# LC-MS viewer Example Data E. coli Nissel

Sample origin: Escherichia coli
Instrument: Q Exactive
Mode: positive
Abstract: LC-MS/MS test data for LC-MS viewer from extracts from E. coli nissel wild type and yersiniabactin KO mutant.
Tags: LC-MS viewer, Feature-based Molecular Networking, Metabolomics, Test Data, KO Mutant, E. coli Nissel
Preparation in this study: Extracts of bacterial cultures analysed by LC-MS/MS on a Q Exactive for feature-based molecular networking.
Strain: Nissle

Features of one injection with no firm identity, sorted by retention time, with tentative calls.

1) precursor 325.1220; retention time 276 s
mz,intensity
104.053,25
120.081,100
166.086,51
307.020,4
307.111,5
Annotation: [M+H]+ of C15H20N2O4S; probably N-formylmethionylphenylalanine, CSCCC(NC=O)C(=O)NC(Cc1ccccc1)C(=O)O or a near isomer. Class: Carboxylic acids and derivatives. Confidence 0.75.
Ranked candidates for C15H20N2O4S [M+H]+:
  N-formylmethionylphenylalanine, CSCCC(NC=O)C(=O)NC(Cc1ccccc1)C(=O)O (75%)
  none of these (25%)
Peaks:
  104.053 = C4H10NS+
  120.081 = C8H10N+
  166.086 = C9H12NO2+
  307.111 = C15H19N2O3S+ loss of H2O

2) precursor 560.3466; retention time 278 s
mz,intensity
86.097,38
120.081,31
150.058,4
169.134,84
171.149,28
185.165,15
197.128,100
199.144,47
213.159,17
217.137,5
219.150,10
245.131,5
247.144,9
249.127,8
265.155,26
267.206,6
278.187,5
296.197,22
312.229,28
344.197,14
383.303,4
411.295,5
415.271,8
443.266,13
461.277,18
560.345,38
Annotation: By mass alone: 169.134 C9H17N2O+, 120.081 C8H10N+, 86.097 C5H12N+. Candidate ion formulas, none certain: C27H51N3O7P+ (98% of fragment height). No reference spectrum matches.

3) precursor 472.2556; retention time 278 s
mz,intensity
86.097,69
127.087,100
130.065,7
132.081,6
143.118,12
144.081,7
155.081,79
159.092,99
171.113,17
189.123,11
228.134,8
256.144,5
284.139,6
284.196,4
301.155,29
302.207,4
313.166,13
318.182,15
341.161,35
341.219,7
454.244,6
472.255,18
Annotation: Tentatively CC(C)CC(NC(=O)C(Cc1c[nH]c2ccccc12)NC(=O)C1CCCN1C(=O)CN)C(=O)O or a related isomer (C24H33N5O5, [M+H]+). Class: Polypeptides. Confidence 0.51.
Peaks:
  86.097 = C5H12N+
  127.087 = C6H11N2O+
  130.065 = C9H8N+
  132.081 = C9H10N+
  143.118 = C7H15N2O+
  144.081 = C10H10N+
  155.081 = C7H11N2O2+
  159.092 = C10H11N2+
  171.113 = C8H15N2O2+
  189.123 = C8H17N2O3+
  228.134 = C10H18N3O3+
  256.144 = C15H18N3O+
  284.139 = C16H18N3O2+
  284.196 = C14H26N3O3+
  301.155 = C17H21N2O3+
  302.207 = C14H28N3O4+
  313.166 = C17H21N4O2+
  318.182 = C17H24N3O3+
  341.161 = C18H21N4O3+
  341.219 = C16H29N4O4+
  454.244 = C24H32N5O4+ loss of H2O
  472.255 = C24H34N5O5+ (precursor)

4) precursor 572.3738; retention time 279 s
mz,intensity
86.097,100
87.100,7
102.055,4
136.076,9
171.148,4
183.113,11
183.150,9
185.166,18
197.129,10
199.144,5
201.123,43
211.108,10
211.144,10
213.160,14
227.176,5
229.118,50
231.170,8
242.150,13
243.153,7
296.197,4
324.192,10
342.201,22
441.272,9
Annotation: Ion formula probably C30H55NO7P+. This spectrum alone may not be enough to confirm it.

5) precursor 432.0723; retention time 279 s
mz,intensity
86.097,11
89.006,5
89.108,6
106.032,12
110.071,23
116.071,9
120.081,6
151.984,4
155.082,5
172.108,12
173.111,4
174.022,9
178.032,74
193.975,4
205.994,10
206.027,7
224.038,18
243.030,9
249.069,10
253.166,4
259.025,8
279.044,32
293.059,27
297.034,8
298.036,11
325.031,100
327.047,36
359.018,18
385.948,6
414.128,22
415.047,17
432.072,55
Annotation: Ion formula probably C16H22N3O5S3+. Confidence 0.51.
Peaks:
  86.097 = C5H12N+
  89.006 = C3H5OS+
  89.108 = C4H13N2+
  106.032 = C3H8NOS+
  110.071 = C5H8N3+
  116.071 = C5H10NO2+
  120.081 = C8H10N+
  151.984 = C3H6NO2S2+
  155.082 = C7H11N2O2+
  172.108 = C7H14N3O2+
  174.022 = C6H8NO3S+
  178.032 = C9H8NOS+
  205.994 = C6H8NO3S2+
  206.027 = C10H8NO2S+
  224.038 = C10H10NO3S+
  249.069 = C12H13N2O2S+
  279.044 = C12H11N2O4S+
  293.059 = C13H13N2O4S+
  325.031 = C13H13N2O4S2+
  327.047 = C13H15N2O4S2+
  359.018 = C13H15N2O4S3+ loss of C3H7NO
  415.047 = C16H19N2O5S3+ loss of NH3
  432.072 = C16H22N3O5S3+ (precursor)

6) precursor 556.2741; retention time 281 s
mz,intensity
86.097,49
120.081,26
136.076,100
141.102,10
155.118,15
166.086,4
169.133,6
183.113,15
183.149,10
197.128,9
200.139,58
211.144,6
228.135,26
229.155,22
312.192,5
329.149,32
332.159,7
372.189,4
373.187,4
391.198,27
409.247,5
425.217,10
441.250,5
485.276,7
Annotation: By mass alone: 155.118 C8H15N2O+, 136.076 C8H10NO+, 120.081 C8H10N+, 86.097 C5H12N+. No formula scored well. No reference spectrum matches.

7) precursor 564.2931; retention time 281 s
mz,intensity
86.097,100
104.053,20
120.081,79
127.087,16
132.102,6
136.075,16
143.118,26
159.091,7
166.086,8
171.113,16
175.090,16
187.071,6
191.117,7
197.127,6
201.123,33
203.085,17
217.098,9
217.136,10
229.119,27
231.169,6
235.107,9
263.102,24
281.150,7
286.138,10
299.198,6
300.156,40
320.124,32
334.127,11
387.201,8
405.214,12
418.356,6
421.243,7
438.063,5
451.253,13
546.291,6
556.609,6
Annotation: By mass alone: 159.091 C10H11N2+, 132.102 C6H14NO2+, 127.087 C6H11N2O+, 120.081 C8H10N+, 86.097 C5H12N+. Candidate ion formulas, none certain: C29H46N3O4S2+ (100% of fragment height). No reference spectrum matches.

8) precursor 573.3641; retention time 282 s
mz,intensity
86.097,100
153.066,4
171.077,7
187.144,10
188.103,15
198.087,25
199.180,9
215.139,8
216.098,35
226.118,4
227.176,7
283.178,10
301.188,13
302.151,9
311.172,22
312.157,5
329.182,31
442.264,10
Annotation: By mass alone: 171.077 C7H11N2O3+, 86.097 C5H12N+. Candidate ion formulas, none certain: C31H49N4O6+ (96% of fragment height). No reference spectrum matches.

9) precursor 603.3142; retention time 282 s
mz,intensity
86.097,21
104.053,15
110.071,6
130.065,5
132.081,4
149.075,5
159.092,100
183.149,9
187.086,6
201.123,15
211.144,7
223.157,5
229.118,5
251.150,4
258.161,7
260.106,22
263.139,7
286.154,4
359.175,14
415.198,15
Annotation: Ion formula probably C29H43N6O8+. Confidence 0.58.
Peaks:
  86.097 = C5H12N+
  110.071 = C5H8N3+
  130.065 = C9H8N+
  132.081 = C9H10N+
  159.092 = C10H11N2+
  183.149 = C10H19N2O+
  187.086 = C11H11N2O+
  201.123 = C9H17N2O3+
  211.144 = C11H19N2O2+
  229.118 = C10H17N2O4+
  258.161 = C15H20N3O+
  260.106 = C18H14NO+
  263.139 = C14H19N2O3+
  286.154 = C16H20N3O2+
  415.198 = C21H27N4O5+

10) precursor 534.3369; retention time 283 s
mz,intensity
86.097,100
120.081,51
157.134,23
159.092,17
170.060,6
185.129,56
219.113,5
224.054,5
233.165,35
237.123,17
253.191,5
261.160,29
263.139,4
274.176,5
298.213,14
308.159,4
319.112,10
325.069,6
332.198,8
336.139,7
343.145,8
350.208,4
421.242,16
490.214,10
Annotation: By mass alone: 159.092 C10H11N2+, 157.134 C8H17N2O+, 120.081 C8H10N+, 86.097 C5H12N+. No formula scored well. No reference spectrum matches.

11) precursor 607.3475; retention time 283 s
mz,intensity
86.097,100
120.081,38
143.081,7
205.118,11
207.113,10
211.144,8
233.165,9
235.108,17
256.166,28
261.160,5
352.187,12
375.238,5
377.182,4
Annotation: Ion C29H47N6O8+, likely [M+H]+ of C29H46N6O8; structure open. Class: Polypeptides. Confidence 0.83.
Peaks:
  86.097 = C5H12N+
  120.081 = C8H10N+
  143.081 = C6H11N2O2+
  205.118 = C8H17N2O4+
  207.113 = C11H15N2O2+
  211.144 = C11H19N2O2+
  233.165 = C14H21N2O+
  235.108 = C12H15N2O3+
  256.166 = C12H22N3O3+
  261.160 = C15H21N2O2+
  352.187 = C17H26N3O5+
  377.182 = C18H25N4O5+

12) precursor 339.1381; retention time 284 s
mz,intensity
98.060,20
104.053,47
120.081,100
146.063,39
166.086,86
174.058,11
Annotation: [M+H]+ of C16H22N2O4S; probably N-acetyl-methionyl-phenylalanine, CSCCC(NC(C)=O)C(=O)NC(Cc1ccccc1)C(=O)O or a near isomer. Class: Carboxylic acids and derivatives. Confidence 0.78.
Ranked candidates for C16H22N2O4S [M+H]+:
  N-acetyl-methionyl-phenylalanine, CSCCC(NC(C)=O)C(=O)NC(Cc1ccccc1)C(=O)O (78%)
  none of these (22%)
Peaks:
  98.060 = C5H8NO+
  104.053 = C4H10NS+
  120.081 = C8H10N+
  146.063 = C6H12NOS+
  166.086 = C9H12NO2+
  174.058 = C7H12NO2S+

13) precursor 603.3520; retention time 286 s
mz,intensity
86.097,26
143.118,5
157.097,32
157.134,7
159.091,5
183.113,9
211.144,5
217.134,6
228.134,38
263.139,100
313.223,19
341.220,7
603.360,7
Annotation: By mass alone: 159.091 C10H11N2+, 157.134 C8H17N2O+, 157.097 C7H13N2O2+, 86.097 C5H12N+. No formula scored well. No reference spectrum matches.

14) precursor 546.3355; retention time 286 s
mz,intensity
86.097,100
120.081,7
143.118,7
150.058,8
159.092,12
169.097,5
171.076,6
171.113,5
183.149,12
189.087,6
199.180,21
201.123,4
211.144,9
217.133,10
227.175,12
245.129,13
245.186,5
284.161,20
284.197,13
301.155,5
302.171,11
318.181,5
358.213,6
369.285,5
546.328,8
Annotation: By mass alone: 171.076 C7H11N2O3+, 169.097 C8H13N2O2+, 159.092 C10H11N2+, 143.118 C7H15N2O+, 120.081 C8H10N+, 86.097 C5H12N+. Candidate ion formulas, none certain: C30H48N3O4S+ (97% of fragment height). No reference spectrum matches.

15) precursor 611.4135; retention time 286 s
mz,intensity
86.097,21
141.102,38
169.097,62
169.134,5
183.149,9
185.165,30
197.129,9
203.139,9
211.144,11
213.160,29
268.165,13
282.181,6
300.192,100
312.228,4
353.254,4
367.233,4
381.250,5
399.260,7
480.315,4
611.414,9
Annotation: Ion C30H55N6O7+, likely [M+H]+ of C30H54N6O7; structure open. This scan alone may not settle the call. Confidence 0.88.
Peaks:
  86.097 = C5H12N+
  141.102 = C7H13N2O+
  169.097 = C8H13N2O2+
  169.134 = C9H17N2O+
  183.149 = C10H19N2O+
  185.165 = C10H21N2O+
  197.129 = C10H17N2O2+
  203.139 = C9H19N2O3+
  211.144 = C11H19N2O2+
  213.160 = C11H21N2O2+
  268.165 = C13H22N3O3+
  282.181 = C14H24N3O3+
  300.192 = C14H26N3O4+
  312.228 = C16H30N3O3+
  367.233 = C18H31N4O4+
  381.250 = C19H33N4O4+
  399.260 = C19H35N4O5+
  611.414 = C30H55N6O7+ (precursor)

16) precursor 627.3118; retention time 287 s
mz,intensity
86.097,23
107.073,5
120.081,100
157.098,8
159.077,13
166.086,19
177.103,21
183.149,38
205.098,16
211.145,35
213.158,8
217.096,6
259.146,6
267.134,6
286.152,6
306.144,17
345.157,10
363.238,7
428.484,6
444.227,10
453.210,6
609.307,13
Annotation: By mass alone: 120.081 C8H10N+, 86.097 C5H12N+. No formula scored well. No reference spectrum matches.
